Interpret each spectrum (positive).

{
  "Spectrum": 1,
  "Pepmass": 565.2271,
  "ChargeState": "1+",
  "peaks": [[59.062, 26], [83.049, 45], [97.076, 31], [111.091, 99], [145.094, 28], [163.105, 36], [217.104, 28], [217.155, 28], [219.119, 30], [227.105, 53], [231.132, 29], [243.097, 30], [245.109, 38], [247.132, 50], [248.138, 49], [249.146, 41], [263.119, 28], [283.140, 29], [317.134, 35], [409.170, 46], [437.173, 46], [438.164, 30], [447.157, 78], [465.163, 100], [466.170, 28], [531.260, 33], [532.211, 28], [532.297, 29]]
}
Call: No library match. Formula: undetermined. By mass alone: 111.091 C6H11N2+, 97.076 C5H9N2+. Observed at 1506 s.

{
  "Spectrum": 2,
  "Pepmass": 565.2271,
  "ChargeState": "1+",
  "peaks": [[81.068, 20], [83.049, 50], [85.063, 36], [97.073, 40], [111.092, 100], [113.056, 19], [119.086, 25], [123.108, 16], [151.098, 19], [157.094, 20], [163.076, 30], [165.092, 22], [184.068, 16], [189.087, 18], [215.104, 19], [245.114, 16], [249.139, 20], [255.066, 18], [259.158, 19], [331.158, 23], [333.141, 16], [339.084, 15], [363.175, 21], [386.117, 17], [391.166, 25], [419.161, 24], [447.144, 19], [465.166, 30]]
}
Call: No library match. Formula: undetermined. By mass alone: 119.086 C9H11+, 111.092 C6H11N2+. Observed at 1506 s.

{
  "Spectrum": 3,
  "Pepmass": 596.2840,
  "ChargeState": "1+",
  "peaks": [[155.083, 5], [183.079, 51, "C13H11O+"], [184.083, 6], [197.095, 9, "C14H13O+"], [201.089, 8, "C13H13O2+"], [223.073, 5, "C15H11O2+"], [225.089, 64, "C15H13O2+"], [226.093, 11], [227.105, 31, "C15H15O2+"], [228.109, 4], [243.100, 100, "C15H15O3+"], [244.103, 14], [275.126, 44, "C16H19O4+"], [276.129, 6], [287.126, 10, "C17H19O4+"], [451.187, 4, "C30H27O4+"], [469.200, 5, "C30H29O5+"], [511.207, 9, "C32H31O6+"], [529.219, 73, "C32H33O7+"], [530.222, 23], [531.224, 4], [547.229, 21, "C32H35O8+"], [548.235, 7]]
}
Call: Likely formula C33H38O9 ([M+NH4]+, ion C33H42NO9+). Observed at 1507 s.
Candidates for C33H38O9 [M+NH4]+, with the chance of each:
  Shizukaol D, COC(=O)C(C)=C1C(=O)C(O)C2(C)C3=C(CC4C5(OC(=O)C(CO)=C5CC5C(COC(C)=O)C6CC6C54C)C13)C1CC12 0.14
  COC(=O)C(C)=C1C(=O)C(O)C2(C)C3=C(CC4C5(OC(=O)C(C)=C5CC5C(O)(COC(C)=O)C6CC6C54C)C13)C1CC12 0.04
  COC(=O)C(C)=C1C(=O)C(O)C2(C)C3=C1C14OC(=O)C(C)=C1CC1C(COC(C)=O)C5CC5C1(C)C4CC3(O)C1CC12 0.04
  not listed 0.78

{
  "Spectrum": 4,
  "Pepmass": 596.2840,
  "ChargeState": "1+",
  "peaks": [[67.055, 5, "C5H7+"], [141.068, 4, "C11H9+"], [153.067, 4], [155.084, 36, "C12H11+"], [156.089, 5], [157.099, 7, "C12H13+"], [169.100, 10, "C13H13+"], [171.115, 5], [179.085, 4, "C14H11+"], [181.099, 5, "C14H13+"], [183.079, 100, "C13H11O+"], [184.083, 14], [185.085, 8], [197.094, 35, "C14H13O+"], [198.099, 5], [199.109, 23, "C14H15O+"], [201.090, 19, "C13H13O2+"], [215.105, 6, "C14H15O2+"], [223.074, 8, "C15H11O2+"], [224.081, 6], [225.089, 71, "C15H13O2+"], [226.093, 10], [227.105, 34, "C15H15O2+"], [228.106, 6], [243.100, 27, "C15H15O3+"], [244.102, 4], [501.225, 5, "C31H33O6+"], [529.221, 6, "C32H33O7+"]]
}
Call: Likely formula C33H38O9 ([M+NH4]+, ion C33H42NO9+). Observed at 1508 s.
Candidates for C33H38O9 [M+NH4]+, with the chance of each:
  Shizukaol D, COC(=O)C(C)=C1C(=O)C(O)C2(C)C3=C(CC4C5(OC(=O)C(CO)=C5CC5C(COC(C)=O)C6CC6C54C)C13)C1CC12 0.14
  COC(=O)C(C)=C1C(=O)C(O)C2(C)C3=C(CC4C5(OC(=O)C(C)=C5CC5C(O)(COC(C)=O)C6CC6C54C)C13)C1CC12 0.04
  COC(=O)C(C)=C1C(=O)C(O)C2(C)C3=C1C14OC(=O)C(C)=C1CC1C(COC(C)=O)C5CC5C1(C)C4CC3(O)C1CC12 0.04
  not listed 0.78

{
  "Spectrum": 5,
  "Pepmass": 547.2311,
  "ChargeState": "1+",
  "peaks": [[97.073, 10], [111.090, 20], [121.097, 9], [125.103, 8], [143.081, 9], [155.083, 14, "C12H11+"], [169.099, 11], [171.098, 9], [173.089, 7], [183.113, 10], [185.092, 11], [189.091, 10, "C12H13O2+"], [197.096, 69, "C14H13O+"], [198.099, 8], [199.110, 22, "C14H15O+"], [213.086, 7], [215.113, 8], [219.129, 7], [223.073, 10, "C15H11O2+"], [225.090, 100, "C15H13O2+"], [226.096, 15], [227.108, 47], [228.107, 9], [229.121, 9, "C15H17O2+"], [231.137, 13, "C15H19O2+"], [243.101, 71, "C15H15O3+"], [244.107, 8], [247.129, 15]]
}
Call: Ion formula probably C32H35O8+. Observed at 1509 s.

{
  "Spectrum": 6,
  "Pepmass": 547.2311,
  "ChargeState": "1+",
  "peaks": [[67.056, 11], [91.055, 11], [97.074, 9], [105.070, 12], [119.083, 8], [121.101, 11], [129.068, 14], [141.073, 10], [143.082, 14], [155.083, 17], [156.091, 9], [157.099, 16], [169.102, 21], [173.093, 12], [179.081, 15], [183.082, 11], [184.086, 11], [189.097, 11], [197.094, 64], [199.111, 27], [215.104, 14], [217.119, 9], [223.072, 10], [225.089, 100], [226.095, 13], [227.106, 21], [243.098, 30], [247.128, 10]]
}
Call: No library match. Formula: undetermined. By mass alone: 169.102 C13H13+, 121.101 C9H13+, 105.070 C8H9+, 91.055 C7H7+. Observed at 1509 s.

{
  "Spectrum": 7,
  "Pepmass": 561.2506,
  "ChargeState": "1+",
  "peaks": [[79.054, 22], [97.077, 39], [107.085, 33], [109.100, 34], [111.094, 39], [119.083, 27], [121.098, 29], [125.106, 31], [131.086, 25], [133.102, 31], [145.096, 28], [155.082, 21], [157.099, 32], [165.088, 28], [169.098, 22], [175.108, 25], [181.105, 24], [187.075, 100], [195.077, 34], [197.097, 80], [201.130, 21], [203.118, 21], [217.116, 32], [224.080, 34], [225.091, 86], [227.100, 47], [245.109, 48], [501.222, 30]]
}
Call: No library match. Formula: undetermined. By mass alone: 131.086 C10H11+, 107.085 C8H11+, 79.054 C6H7+. Observed at 1510 s.

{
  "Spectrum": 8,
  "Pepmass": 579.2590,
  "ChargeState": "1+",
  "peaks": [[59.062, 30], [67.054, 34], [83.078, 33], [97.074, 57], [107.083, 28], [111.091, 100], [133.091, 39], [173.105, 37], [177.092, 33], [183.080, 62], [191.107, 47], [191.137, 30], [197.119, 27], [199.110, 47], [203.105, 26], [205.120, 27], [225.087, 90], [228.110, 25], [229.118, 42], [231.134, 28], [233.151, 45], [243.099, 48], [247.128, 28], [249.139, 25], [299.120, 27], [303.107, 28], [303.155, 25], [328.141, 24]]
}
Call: Ion formula probably C33H39O9+. Another ion of the same compound would help confirm this. Much of the strong signal is not assigned to this ion. Observed at 1511 s.

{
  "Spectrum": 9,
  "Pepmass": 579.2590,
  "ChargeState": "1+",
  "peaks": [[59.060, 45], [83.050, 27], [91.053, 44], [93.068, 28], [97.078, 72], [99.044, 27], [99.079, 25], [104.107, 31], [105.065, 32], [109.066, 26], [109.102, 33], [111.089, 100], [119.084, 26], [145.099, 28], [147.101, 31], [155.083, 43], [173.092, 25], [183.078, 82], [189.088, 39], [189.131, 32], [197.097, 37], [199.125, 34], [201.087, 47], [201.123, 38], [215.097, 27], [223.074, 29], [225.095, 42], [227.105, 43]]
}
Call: Ion formula probably C33H39O9+. Another ion of the same compound would help confirm this. Much of the strong signal is not assigned to this ion. Observed at 1511 s.

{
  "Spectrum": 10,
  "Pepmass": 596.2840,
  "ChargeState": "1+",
  "peaks": [[97.074, 6], [155.085, 18, "C12H11+"], [183.080, 100, "C13H11O+"], [184.082, 15], [185.091, 7], [197.096, 24, "C14H13O+"], [199.104, 7], [201.090, 18, "C13H13O2+"], [202.092, 5], [211.102, 5], [213.086, 7], [215.109, 8], [223.084, 6], [225.089, 75, "C15H13O2+"], [226.095, 10], [227.107, 26, "C15H15O2+"], [228.107, 8], [229.126, 5], [243.101, 39, "C15H15O3+"], [305.134, 9], [317.137, 8, "C18H21O5+"], [405.180, 6], [423.194, 8], [451.186, 18, "C30H27O4+"], [501.224, 5, "C31H33O6+"], [511.205, 6, "C32H31O6+"], [529.221, 22, "C32H33O7+"], [530.224, 11]]
}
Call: Likely formula C33H38O9 ([M+NH4]+, ion C33H42NO9+). Observed at 1520 s.
Candidates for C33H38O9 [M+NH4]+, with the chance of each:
  Shizukaol D, COC(=O)C(C)=C1C(=O)C(O)C2(C)C3=C(CC4C5(OC(=O)C(CO)=C5CC5C(COC(C)=O)C6CC6C54C)C13)C1CC12 0.14
  COC(=O)C(C)=C1C(=O)C(O)C2(C)C3=C(CC4C5(OC(=O)C(C)=C5CC5C(O)(COC(C)=O)C6CC6C54C)C13)C1CC12 0.04
  COC(=O)C(C)=C1C(=O)C(O)C2(C)C3=C1C14OC(=O)C(C)=C1CC1C(COC(C)=O)C5CC5C1(C)C4CC3(O)C1CC12 0.04
  not listed 0.78

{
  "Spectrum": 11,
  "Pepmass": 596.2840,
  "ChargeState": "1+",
  "peaks": [[95.087, 6], [97.073, 7], [105.069, 11, "C8H9+"], [111.093, 6], [119.082, 5], [143.083, 7], [154.077, 6], [155.083, 30], [156.088, 6], [157.096, 10], [169.098, 16], [171.108, 6], [181.100, 10, "C14H13+"], [183.079, 100, "C13H11O+"], [184.083, 19], [197.096, 30, "C14H13O+"], [198.096, 6, "C6H16NO6+"], [199.107, 14], [201.090, 25, "C13H13O2+"], [211.068, 6], [211.110, 8, "C15H15O+"], [213.095, 7, "C7H17O7+"], [215.106, 11, "C14H15O2+"], [225.090, 82, "C15H13O2+"], [226.094, 14], [227.106, 30, "C15H15O2+"], [243.100, 11, "C15H15O3+"], [501.220, 6]]
}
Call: Likely formula C33H38O9 ([M+NH4]+, ion C33H42NO9+). Observed at 1521 s.
Candidates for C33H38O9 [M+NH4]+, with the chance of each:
  Shizukaol D, COC(=O)C(C)=C1C(=O)C(O)C2(C)C3=C(CC4C5(OC(=O)C(CO)=C5CC5C(COC(C)=O)C6CC6C54C)C13)C1CC12 0.14
  COC(=O)C(C)=C1C(=O)C(O)C2(C)C3=C(CC4C5(OC(=O)C(C)=C5CC5C(O)(COC(C)=O)C6CC6C54C)C13)C1CC12 0.04
  COC(=O)C(C)=C1C(=O)C(O)C2(C)C3=C1C14OC(=O)C(C)=C1CC1C(COC(C)=O)C5CC5C1(C)C4CC3(O)C1CC12 0.04
  not listed 0.78

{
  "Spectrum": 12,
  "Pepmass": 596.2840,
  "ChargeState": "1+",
  "peaks": [[95.086, 6, "C7H11+"], [111.090, 11], [155.089, 13], [171.136, 7, "C10H19O2+"], [183.079, 100, "C13H11O+"], [184.082, 16], [197.094, 22, "C14H13O+"], [201.087, 16], [211.082, 6], [213.088, 8, "C14H13O2+"], [215.104, 8, "C14H15O2+"], [223.076, 8], [225.088, 69], [226.092, 15], [227.104, 33, "C15H15O2+"], [228.109, 7], [229.132, 8], [239.107, 6, "C16H15O2+"], [243.100, 35, "C15H15O3+"], [287.120, 7], [305.133, 10, "C24H17+"], [423.193, 7], [451.188, 19, "C30H27O4+"], [452.194, 7], [469.202, 6, "C30H29O5+"], [511.207, 7, "C32H31O6+"], [529.219, 30, "C32H33O7+"], [530.217, 9, "C31H32NO7+"]]
}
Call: Likely formula C33H38O9 ([M+NH4]+, ion C33H42NO9+). Observed at 1523 s.
Candidates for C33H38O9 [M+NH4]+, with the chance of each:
  Shizukaol D, COC(=O)C(C)=C1C(=O)C(O)C2(C)C3=C(CC4C5(OC(=O)C(CO)=C5CC5C(COC(C)=O)C6CC6C54C)C13)C1CC12 0.14
  COC(=O)C(C)=C1C(=O)C(O)C2(C)C3=C(CC4C5(OC(=O)C(C)=C5CC5C(O)(COC(C)=O)C6CC6C54C)C13)C1CC12 0.04
  COC(=O)C(C)=C1C(=O)C(O)C2(C)C3=C1C14OC(=O)C(C)=C1CC1C(COC(C)=O)C5CC5C1(C)C4CC3(O)C1CC12 0.04
  not listed 0.78

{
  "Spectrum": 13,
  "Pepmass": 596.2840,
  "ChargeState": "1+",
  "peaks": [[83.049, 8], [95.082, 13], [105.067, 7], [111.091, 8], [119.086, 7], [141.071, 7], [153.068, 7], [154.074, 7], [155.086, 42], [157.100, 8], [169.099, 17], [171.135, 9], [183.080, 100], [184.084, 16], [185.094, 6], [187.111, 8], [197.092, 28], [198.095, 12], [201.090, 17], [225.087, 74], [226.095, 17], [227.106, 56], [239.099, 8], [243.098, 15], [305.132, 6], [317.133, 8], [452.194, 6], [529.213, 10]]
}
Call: The ion is C33H42NO9+. A better scan would help confirm this. Observed at 1523 s.

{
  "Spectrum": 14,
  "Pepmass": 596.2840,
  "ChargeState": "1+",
  "peaks": [[81.067, 10], [105.069, 10, "C8H9+"], [129.070, 9, "C10H9+"], [143.083, 9], [153.071, 9], [155.086, 36, "C12H11+"], [156.090, 9], [157.101, 12, "C12H13+"], [165.084, 9], [169.099, 17, "C13H13+"], [181.094, 14], [183.082, 100], [184.085, 17], [197.094, 37], [201.090, 30, "C13H13O2+"], [211.112, 9], [223.075, 13, "C15H11O2+"], [225.091, 85, "C15H13O2+"], [226.092, 14], [227.101, 36, "C10H15N2O4+"], [229.133, 14, "C14H17N2O+"], [239.097, 15], [243.098, 17, "C13H13N3O2+•"], [305.134, 10], [306.136, 9], [317.146, 17], [355.118, 14, "C21H15N4O2+"], [377.144, 9]]
}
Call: Ion formula probably C34H38N5O5+. Observed at 1525 s.
Candidates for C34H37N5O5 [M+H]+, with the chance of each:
  CC1CN(C(C)CO)C(=O)c2cccc(NC(=O)c3cnccn3)c2OC1CN(C)Cc1ccc(Oc2ccccc2)cc1 0.38
  CC(=O)OCC(C)N1CC(C)C(CN(C)Cc2ccc(Oc3ccccc3)cc2)Oc2ncc(-c3cncnc3)cc2C1=O (in silico) 0.03
  not listed 0.59

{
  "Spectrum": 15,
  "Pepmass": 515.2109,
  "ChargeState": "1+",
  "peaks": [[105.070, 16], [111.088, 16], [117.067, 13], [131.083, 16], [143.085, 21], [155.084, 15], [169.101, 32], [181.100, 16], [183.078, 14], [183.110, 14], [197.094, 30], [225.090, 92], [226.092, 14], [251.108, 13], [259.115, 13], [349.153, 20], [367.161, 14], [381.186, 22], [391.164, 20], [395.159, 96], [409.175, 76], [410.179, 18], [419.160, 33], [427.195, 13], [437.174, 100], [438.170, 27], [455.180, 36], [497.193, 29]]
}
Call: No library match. Ranked ion formulas (unconfirmed): C21H37N2NaO9P+ (score 0.12, explains 95%); C25H31N4O8+ (score 0.09, explains 88%). By mass alone: 169.101 C13H13+, 143.085 C11H11+, 105.070 C8H9+. Observed at 1526 s.

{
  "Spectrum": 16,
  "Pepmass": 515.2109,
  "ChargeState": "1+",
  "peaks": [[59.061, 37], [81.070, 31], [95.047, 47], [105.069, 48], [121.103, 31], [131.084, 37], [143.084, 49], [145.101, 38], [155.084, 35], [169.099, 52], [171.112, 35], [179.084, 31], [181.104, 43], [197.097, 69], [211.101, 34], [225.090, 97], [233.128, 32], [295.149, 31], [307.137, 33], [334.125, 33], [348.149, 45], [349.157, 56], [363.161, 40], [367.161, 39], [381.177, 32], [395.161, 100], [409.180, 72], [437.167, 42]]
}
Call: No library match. Formula: undetermined. Mass differences fit C6H6 to 437.167. By mass alone: 145.101 C11H13+, 81.070 C6H9+, 59.061 C2H7N2+. Observed at 1527 s.

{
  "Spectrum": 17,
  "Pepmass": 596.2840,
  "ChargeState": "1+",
  "peaks": [[59.059, 17], [83.050, 22], [97.076, 26], [111.092, 35], [155.095, 24], [163.074, 15, "C10H11O2+"], [171.129, 17], [183.079, 100, "C13H11O+"], [184.078, 46], [197.099, 20], [199.109, 28], [201.089, 31, "C13H13O2+"], [212.079, 16], [225.089, 85, "C15H13O2+"], [226.091, 15], [227.106, 53, "C15H15O2+"], [229.137, 33], [243.104, 41, "C18H13N+•"], [295.096, 19, "C18H15O4+"], [347.184, 16, "C20H27O5+"], [355.112, 35], [357.137, 21, "C23H19NO3+•"], [377.190, 16], [391.163, 14, "C20H25NO7+•"], [423.182, 17], [451.177, 19], [511.211, 16, "C32H31O6+"], [529.216, 38, "C32H33O7+"]]
}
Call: The ion is C33H42NO9+. A better scan would help confirm this. Observed at 1528 s.

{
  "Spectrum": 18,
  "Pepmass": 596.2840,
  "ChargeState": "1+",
  "peaks": [[55.056, 45], [83.048, 30, "C5H7O+"], [85.066, 23, "C5H9O+"], [97.073, 22], [109.100, 28, "C8H13+"], [111.088, 44], [119.083, 20], [121.099, 21], [143.082, 20, "C6H11N2O2+"], [155.084, 71, "C12H11+"], [157.100, 26, "C12H13+"], [169.099, 22, "C13H13+"], [181.099, 39, "C14H13+"], [183.080, 100, "C13H11O+"], [184.079, 19], [197.094, 60], [199.117, 49, "C8H15N4O2+"], [221.090, 18, "C11H13N2O3+"], [225.091, 95, "C15H13O2+"], [226.096, 21], [227.104, 61], [237.086, 23, "C11H13N2O4+"], [243.098, 28, "C10H15N2O5+"], [293.078, 22], [325.106, 22], [345.155, 22], [363.169, 28, "C22H23N2O3+"], [373.135, 22, "C17H19N5O5+•"]]
}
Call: Likely formula C34H37N5O5 ([M+H]+, ion C34H38N5O5+). Observed at 1528 s.
Candidates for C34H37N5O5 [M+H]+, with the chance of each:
  CC1CN(C(C)CO)C(=O)c2cccc(NC(=O)c3cnccn3)c2OC1CN(C)Cc1ccc(Oc2ccccc2)cc1 0.38
  CC(=O)OCC(C)N1CC(C)C(CN(C)Cc2ccc(Oc3ccccc3)cc2)Oc2ncc(-c3cncnc3)cc2C1=O (in silico) 0.05
  not listed 0.57

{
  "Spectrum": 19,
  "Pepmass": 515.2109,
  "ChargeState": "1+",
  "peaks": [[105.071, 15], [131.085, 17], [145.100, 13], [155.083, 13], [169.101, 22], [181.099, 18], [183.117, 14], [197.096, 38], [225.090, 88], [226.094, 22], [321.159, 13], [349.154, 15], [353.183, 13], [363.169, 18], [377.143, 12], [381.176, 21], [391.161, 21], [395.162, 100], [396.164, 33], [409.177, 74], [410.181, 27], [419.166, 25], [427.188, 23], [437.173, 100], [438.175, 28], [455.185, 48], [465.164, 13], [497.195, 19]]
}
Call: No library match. Formula: undetermined. By mass alone: 169.101 C13H13+, 131.085 C10H11+, 105.071 C8H9+. Observed at 1529 s.

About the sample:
Source: Sarcandra hainanensis
Mass spectrometer: 6520B Q-TOF LC/MS
Material: plant extract
Study: UPLC-MS/MS data of Sarcandra hainanensis extract
